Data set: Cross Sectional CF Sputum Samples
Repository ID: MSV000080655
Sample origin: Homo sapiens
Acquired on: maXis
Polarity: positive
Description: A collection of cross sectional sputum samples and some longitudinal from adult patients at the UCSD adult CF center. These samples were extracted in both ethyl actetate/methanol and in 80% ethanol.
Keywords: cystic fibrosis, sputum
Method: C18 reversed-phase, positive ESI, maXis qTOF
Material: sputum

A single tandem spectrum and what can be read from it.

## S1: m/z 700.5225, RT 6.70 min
184.0726 Th, 999; 337.2772 Th, 336 (C24H35N+•); 365.2638 Th, 245; 561.5214 Th, 179 (C37H69O3+ (C2H6NO4P lost)); 518.3112 Th, 135; 311.2592 Th, 132 (C19H35O3+); 313.9092 Th, 120; 459.2502 Th, 115 (C23H40O7P+); 263.2407 Th, 110; 386.2354 Th, 110; 146.9847 Th, 107 (C4H4O4P+); 353.0020 Th, 107; 554.2043 Th, 105; 452.1975 Th, 102
Call: Best ion formula, uncertain: C39H75NO7P+.
